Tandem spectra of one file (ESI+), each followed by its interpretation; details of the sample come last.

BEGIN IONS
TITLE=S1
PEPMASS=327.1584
81.0704 12 C6H9+
98.9845 80
103.0545 14 C8H7+
131.0491 18 C9H7O+ (C11H16O3 lost)
133.0647 26 C9H9O+ (C11H14O3 lost)
137.0595 100 C8H9O2+ (C12H14O2 lost)
151.0751 12 C9H11O2+ (C11H12O2 lost)
163.0752 48 C10H11O2+ (C10H12O2 lost)
295.1324 12 C19H19O3+ (CH4O lost)
327.1586 13 C20H23O4+ precursor
END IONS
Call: Likely formula C20H22O4 ([M+H]+, ion C20H23O4+). Energy setting: 27.5.

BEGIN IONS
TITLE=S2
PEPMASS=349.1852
71.0499 34 C4H7O+
81.0705 100 C6H9+
84.0450 38
85.0290 62 C4H5O2+
122.0272 34
123.1170 32 C9H15+
151.1117 45 C10H15O+ (C6H14O7 lost)
169.1223 88 C10H17O2+ (C6H12O6 lost)
187.1329 32 C10H19O3+ (C6H10O5 lost)
202.0895 47
END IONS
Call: Likely formula C16H28O8 ([M+H]+, ion C16H29O8+). Energy setting: 27.5.

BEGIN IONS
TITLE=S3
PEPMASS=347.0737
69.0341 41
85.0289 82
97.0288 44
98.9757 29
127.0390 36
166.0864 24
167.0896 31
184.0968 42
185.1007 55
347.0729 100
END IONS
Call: Small ions: 127.0390 C6H7O3+, 97.0288 C5H5O2+, 85.0289 C4H5O2+. Energy setting: 27.5.

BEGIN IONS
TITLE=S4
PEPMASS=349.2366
67.0549 52 C5H7+
79.0548 93 C6H7+
81.0705 57 C6H9+
91.0547 55 C7H7+
105.0702 74 C8H9+
107.0858 100 C8H11+
145.1010 85 C11H13+
257.1897 54 C18H25O+ (C3H8O3 lost)
275.2004 71 C18H27O2+ (C3H6O2 lost)
349.2397 98 C21H33O4+ precursor
END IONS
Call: A weak lead: MG 18:4;O, C21H34O5, [M+H-H2O]+. Energy setting: 27.5.

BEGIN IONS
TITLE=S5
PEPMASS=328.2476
55.0550 45 C4H7+
83.0860 34 C6H11+
97.1016 69 C7H13+
98.9845 100
107.0857 67 C8H11+
125.0961 56 C8H13O+
137.0596 24 C8H9O2+ (C10H25NO2 lost)
151.0752 25 C9H11O2+ (C9H23NO2 lost)
189.1118 92 C9H17O4+ (C9H17N lost)
275.2001 75 C18H27O2+ (2 H2O + NH3 lost)
END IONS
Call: Ion formula C18H34NO4+; adduct and structure open. Energy setting: 27.5.

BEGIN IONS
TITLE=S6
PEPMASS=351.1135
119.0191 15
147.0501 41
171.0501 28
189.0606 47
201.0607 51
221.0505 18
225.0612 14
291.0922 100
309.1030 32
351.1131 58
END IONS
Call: Neutral losses: C2H2O to 309.1030, C2H4O2 to 291.0922, C6H10O5 to 189.0606, C6H12O6 to 171.0501. Energy setting: 27.5.

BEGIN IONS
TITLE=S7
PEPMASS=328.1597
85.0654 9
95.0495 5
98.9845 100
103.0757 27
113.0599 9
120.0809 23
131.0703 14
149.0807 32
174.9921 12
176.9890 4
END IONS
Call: Ion formula C12H26NO9+; adduct and structure open. Much of the strong signal is not assigned to this ion. Energy setting: 27.5.

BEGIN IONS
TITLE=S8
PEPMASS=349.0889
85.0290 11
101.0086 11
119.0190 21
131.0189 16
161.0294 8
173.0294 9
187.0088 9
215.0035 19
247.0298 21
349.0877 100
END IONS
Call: Small ions: 85.0290 C4H5O2+. Energy setting: 27.5.

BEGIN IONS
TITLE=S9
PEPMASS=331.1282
98.9845 16
137.0596 6 C8H9O2+ (C9H10N2O3 lost)
163.0752 4 C10H11O2+ (C7H8N2O3 lost)
239.1177 34 C15H15N2O+ (C2H4O4 lost)
266.1048 4
267.1125 55 C16H15N2O2+ (CH2O2 + H2O lost)
285.1234 4 C16H17N2O3+ (CH2O2 lost)
295.1073 30 C17H15N2O3+ (2 H2O lost)
313.1177 30 C17H17N2O4+ (H2O lost)
331.1281 100 C17H19N2O5+ precursor
END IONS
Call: Likely formula C17H18N2O5 ([M+H]+, ion C17H19N2O5+). Energy setting: 27.5.

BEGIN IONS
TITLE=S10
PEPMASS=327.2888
67.0549 23 C5H7+
69.0706 51 C5H9+
81.0705 100 C6H9+
93.0703 26 C7H9+
95.0860 68 C7H11+
98.9845 99
107.0858 29 C8H11+
109.1014 39 C8H13+
123.1170 35 C9H15+
137.1323 22 C10H17+ (C10H22O3 lost)
END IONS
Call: Likely formula C20H38O3 ([M+H]+, ion C20H39O3+). Energy setting: 27.5.

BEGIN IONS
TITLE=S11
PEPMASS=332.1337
69.0342 6 C4H5O+
85.0289 7 C4H5O2+
108.0810 97 C7H10N+
124.0757 12 C7H10NO+
134.0599 10 C8H8NO+ (C6H14O7 lost)
136.0757 13 C8H10NO+ (C6H12O7 lost)
152.0704 73 C8H10NO2+ (C6H12O6 lost)
170.0809 12 C8H12NO3+ (C6H10O5 lost)
314.1229 49 C14H20NO7+ (H2O lost)
332.1337 100 C14H22NO8+ precursor
END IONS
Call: [M+H]+ of C14H21NO8; a weak lead is Pyridoxine + O-Hex, Cc1ncc(COC2OC(CO)C(O)C(O)C2O)c(CO)c1O or something close to it. Likely class: Pyridines and derivatives. Energy setting: 27.5.
Ranked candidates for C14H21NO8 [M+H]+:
Pyridoxine + O-Hex, Cc1ncc(COC2OC(CO)C(O)C(O)C2O)c(CO)c1O: 0.24
Cc1ncc(COCC2OC(O)C(O)C(O)C2O)c(CO)c1O: 0.06
Cc1ncc(COC2(CO)OC(CO)C(O)C2O)c(CO)c1O: 0.04
not listed: 0.66

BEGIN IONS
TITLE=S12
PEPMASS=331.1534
98.9845 42
137.0595 80 C8H9O2+ (C11H14O3 lost)
151.0752 100 C9H11O2+ (C10H12O3 lost)
189.0908 34 C12H13O2+ (C7H10O3 lost)
227.1062 29 C15H15O2+ (C4H8O3 lost)
253.0856 38 C16H13O3+ (C3H10O2 lost)
285.0760 56
285.1121 33 C17H17O4+ (C2H6O lost)
287.1273 55 C17H19O4+ (C2H4O lost)
313.1071 40
END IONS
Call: Likely formula C19H22O5 ([M+H]+, ion C19H23O5+). Energy setting: 27.5.

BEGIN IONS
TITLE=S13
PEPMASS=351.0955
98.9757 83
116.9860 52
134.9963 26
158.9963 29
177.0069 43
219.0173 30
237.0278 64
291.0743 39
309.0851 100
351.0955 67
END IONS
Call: Likely calcium adduct ion: CaC12H23O9+. Energy setting: 27.5.

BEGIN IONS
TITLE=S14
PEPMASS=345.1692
81.0705 14 C6H9+
131.0491 22 C9H7O+
137.0596 59 C8H9O2+
151.0751 16 C9H11O2+ (C11H14O3 lost)
163.0752 40 C10H11O2+ (C10H14O3 lost)
177.0908 100 C11H13O2+ (C9H12O3 lost)
299.0909 22
299.1270 13 C18H19O4+ (C2H6O lost)
313.1065 18
327.1229 17
END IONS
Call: Likely formula C20H24O5 ([M+H]+, ion C20H25O5+). Energy setting: 27.5.

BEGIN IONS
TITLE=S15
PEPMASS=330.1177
69.0342 12 C4H5O+
81.0341 19 C5H5O+
85.0289 13 C4H5O2+
98.9845 82
106.0290 68 C6H4NO+
109.0287 14 C6H5O2+
124.0394 100 C6H6NO2+
168.0653 13 C8H10NO3+ (C6H10O5 lost)
250.0707 44 C12H12NO5+ (C2H8O3 lost)
268.0812 37 C12H14NO6+ (C2H6O2 lost)
END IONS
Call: Likely formula C14H19NO8 ([M+H]+, ion C14H20NO8+). Likely class: Pyridines and derivatives. Energy setting: 27.5.
Ranked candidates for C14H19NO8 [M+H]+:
O=C(OCC1OC(OCCO)C(O)C(O)C1O)c1cccnc1 (in silico): 0.19
not listed: 0.81

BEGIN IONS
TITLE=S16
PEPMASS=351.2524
79.0548 63 C6H7+
81.0704 50 C6H9+
93.0703 88 C7H9+
105.0701 52 C8H9+
107.0858 49 C8H11+
119.0856 52 C9H11+
133.1011 48 C10H13+
147.1167 47 C11H15+
259.2054 93 C18H27O+ (C3H8O3 lost)
351.2528 100 C21H35O4+ precursor
END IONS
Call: Likely formula C21H34O4 ([M+H]+, ion C21H35O4+). Energy setting: 27.5.

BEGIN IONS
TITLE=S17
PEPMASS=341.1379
137.0596 100 C8H9O2+
187.0752 54 C12H11O2+ (C8H10O3 lost)
189.0908 22 C12H13O2+ (C8H8O3 lost)
207.0765 29
217.0856 33 C13H13O3+ (C7H8O2 lost)
279.1013 18 C18H15O3+ (C2H6O2 lost)
291.1013 36 C19H15O3+ (CH6O2 lost)
311.1274 25 C19H19O4+ (CH2O lost)
323.1263 52
341.1368 37 C20H21O5+ precursor
END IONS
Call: [M+H-H2O]+ of C20H22O6, probably pinoresinol, COc1cc(C2OCC3C(c4ccc(O)c(OC)c4)OCC23)ccc1O. Energy setting: 27.5.
Ranked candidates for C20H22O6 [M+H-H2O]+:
pinoresinol, COc1cc(C2OCC3C(c4ccc(O)c(OC)c4)OCC23)ccc1O: 0.71
COc1cc(C2c3cc(O)c(OC)cc3CC3C(O)OCC23)ccc1O: 0.08
COc1cc(C2c3cc(O)c(OC)cc3C(O)C3COCC23)ccc1O: 0.07
not listed: 0.14

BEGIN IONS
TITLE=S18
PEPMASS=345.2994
69.0706 41 C5H9+
81.0704 100 C6H9+
95.0859 74 C7H11+
107.0857 34 C8H11+
109.1014 53 C8H13+
123.1170 44 C9H15+
137.0596 69
299.0911 50
313.1064 59
327.1219 35
END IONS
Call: Best ion formula, uncertain: C20H41O4+. This spectrum alone may not be enough to confirm it. Energy setting: 27.5.

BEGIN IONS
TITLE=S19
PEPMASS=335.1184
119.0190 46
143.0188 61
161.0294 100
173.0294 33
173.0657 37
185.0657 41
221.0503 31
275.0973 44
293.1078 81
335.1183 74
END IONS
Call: Neutral losses: C2H2O to 293.1078, C2H4O2 to 275.0973, C6H10O5 to 173.0657. Energy setting: 27.5.

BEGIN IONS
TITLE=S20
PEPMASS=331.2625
93.0703 23 C7H9+
95.0859 29 C7H11+
98.9845 77
107.0858 32 C8H11+
121.1013 35 C9H13+
137.0959 94 C9H13O+ (C13H22O lost)
149.1324 23 C11H17+ (C11H18O2 lost)
177.1636 31 C13H21+ (C9H14O2 lost)
295.2416 30 C22H31+ (2 H2O lost)
331.2627 100 C22H35O2+ precursor
END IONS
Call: Likely formula C22H34O2 ([M+H]+, ion C22H35O2+). Energy setting: 27.5.

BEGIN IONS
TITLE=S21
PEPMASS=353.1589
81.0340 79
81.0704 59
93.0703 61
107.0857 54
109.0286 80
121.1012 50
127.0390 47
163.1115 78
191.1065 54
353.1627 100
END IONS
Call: Neutral losses: C6H10O5 to 191.1065. Candidate ion formulas, none certain: C18H25O7+ (92% of fragment height). Top candidate: [M+H]+ of C18H24O7. Under C18H25O7+: main product ions: 191.1065 C12H15O2+, 163.1115 C11H15O+, 127.0390 C6H7O3+, 121.1012 C9H13+, 109.0286 C6H5O2+, 107.0857 C8H11+, 93.0703 C7H9+, 81.0704 C6H9+, 81.0340 C5H5O+. Energy setting: 27.5.

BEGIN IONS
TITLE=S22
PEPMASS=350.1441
65.0393 4
69.0342 3
70.0591 3
83.0497 3
85.0289 11 C4H5O2+
97.0288 4
111.0443 24 C6H7O2+
127.0388 3
139.0389 71 C7H7O3+
171.0651 100 C8H11O4+ (C6H13NO5 lost)
END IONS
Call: [M+NH4]+ of C14H20O9; a weak lead is COc1ccc(O)c(OC2OC(CO)C(O)C(O)C2O)c1OC or something close to it. Likely class: Organooxygen compounds. Energy setting: 27.5.
Ranked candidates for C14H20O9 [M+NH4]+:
Koaburaside, COc1cc(OC2OC(CO)C(O)C(O)C2O)cc(OC)c1O: 0.23
Leonuriside A, COc1cc(O)cc(OC)c1OC1OC(CO)C(O)C(O)C1O: 0.10
COc1ccc(O)c(OC2OC(CO)C(O)C(O)C2O)c1OC: 0.05
not listed: 0.62

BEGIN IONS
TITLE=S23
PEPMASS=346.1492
69.0342 9 C4H5O+
85.0289 19 C4H5O2+
97.0288 8 C5H5O2+
127.0390 6 C6H7O3+
136.0756 11 C8H10NO+
137.0835 11 C8H11NO+•
148.0755 11 C9H10NO+ (C6H14O7 lost)
166.0862 47 C9H12NO2+ (C6H12O6 lost)
184.0966 100 C9H14NO3+ (C6H10O5 lost)
346.1495 52 C15H24NO8+ precursor
END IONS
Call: Likely formula C15H23NO8 ([M+H]+, ion C15H24NO8+). Energy setting: 27.5.

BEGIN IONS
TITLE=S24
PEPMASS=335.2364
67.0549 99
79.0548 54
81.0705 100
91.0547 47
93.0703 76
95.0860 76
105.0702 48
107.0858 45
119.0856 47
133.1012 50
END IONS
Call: Small ions: 133.1012 C10H13+, 119.0856 C9H11+, 107.0858 C8H11+, 105.0702 C8H9+, 95.0860 C7H11+, 93.0703 C7H9+, 91.0547 C7H7+, 81.0705 C6H9+, 79.0548 C6H7+. Energy setting: 27.5.

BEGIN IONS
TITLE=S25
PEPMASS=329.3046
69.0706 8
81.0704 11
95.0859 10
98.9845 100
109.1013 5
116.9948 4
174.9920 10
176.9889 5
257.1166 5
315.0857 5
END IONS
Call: Likely formula C20H40O3 ([M+H]+, ion C20H41O3+). Much of the strong signal is not assigned to this ion. Energy setting: 27.5.

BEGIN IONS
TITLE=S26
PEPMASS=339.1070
91.0546 8 C7H7+
119.0492 20 C8H7O+
147.0438 100 C9H7O2+ (C7H12O6 lost)
148.0471 3
219.0285 4
END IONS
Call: Tentatively O=C(C=Cc1ccc(O)cc1)OC1CC(O)(C(=O)O)CC(O)C1O (C16H18O8, [M+H]+). Energy setting: 27.5.
Ranked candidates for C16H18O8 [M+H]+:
O=C(C=Cc1ccc(O)cc1)OC1CC(O)(C(=O)O)CC(O)C1O: 0.50
4-P-Coumaroylquinic acid, O=C(C=Cc1ccc(O)cc1)OC1C(O)CC(O)(C(=O)O)CC1O: 0.12
not listed: 0.38

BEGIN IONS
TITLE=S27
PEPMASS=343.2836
55.0550 25 C4H7+
69.0342 26 C4H5O+
69.0706 57 C5H9+
81.0704 100 C6H9+
93.0703 42 C7H9+
95.0859 69 C7H11+
105.0701 27 C8H9+
107.0857 35 C8H11+
109.1014 44 C8H13+
121.1012 28 C9H13+
END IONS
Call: Likely formula C20H38O4 ([M+H]+, ion C20H39O4+). Energy setting: 27.5.

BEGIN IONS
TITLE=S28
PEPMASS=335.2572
57.0343 17 C3H5O+
67.0549 64 C5H7+
69.0706 17 C5H9+
79.0549 29 C6H7+
81.0704 62 C6H9+
93.0703 38 C7H9+
95.0860 46 C7H11+
107.0857 15 C8H11+
109.1014 22 C8H13+
335.2577 100 C21H35O3+ precursor
END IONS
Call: A weak lead: MG 18:3, C21H36O4, [M+H-H2O]+. Energy setting: 27.5.

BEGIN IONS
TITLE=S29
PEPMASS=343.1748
69.0342 14 C4H5O+
85.0290 32 C4H5O2+
93.0703 12 C7H9+
95.0496 19 C6H7O+
107.0859 11 C8H11+
121.1013 14 C9H13+
125.0598 11 C7H9O2+
145.1011 20 C11H13+ (C6H14O7 lost)
163.1116 100 C11H15O+ (C6H12O6 lost)
181.1220 18 C11H17O2+ (C6H10O5 lost)
END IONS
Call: Likely formula C17H26O7 ([M+H]+, ion C17H27O7+). Energy setting: 27.5.
Ranked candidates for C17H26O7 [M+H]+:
Jasmolone glucoside, CCC=CCC1=C(C)C(OC2OC(CO)C(O)C(O)C2O)CC1=O: 0.13
not listed: 0.87

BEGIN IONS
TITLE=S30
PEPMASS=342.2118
55.0550 6 C4H7+
57.0707 11 C4H9+
69.0341 4 C4H5O+
85.0289 16 C4H5O2+
89.0602 31 C4H9O2+
97.0287 4 C5H5O2+
101.0964 14 C6H13O+
107.0705 31 C4H11O3+
163.1327 100 C8H19O3+ (C6H13NO5 lost)
181.0495 5 C9H9O4+ (C5H23NO4 lost)
END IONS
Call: [M+NH4]+ of C14H28O8; probably CCCCOCCOCCOC1OC(CO)C(O)C(O)C1O or a near isomer. Likely class: Organooxygen compounds. Energy setting: 27.5.
Ranked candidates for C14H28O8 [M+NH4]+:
CCCCOCCOCCOC1OC(CO)C(O)C(O)C1O: 0.73
not listed: 0.27

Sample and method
Source given for the study: Quercus aliena var. acutiserrata
Instrument: Q Exactive
Title: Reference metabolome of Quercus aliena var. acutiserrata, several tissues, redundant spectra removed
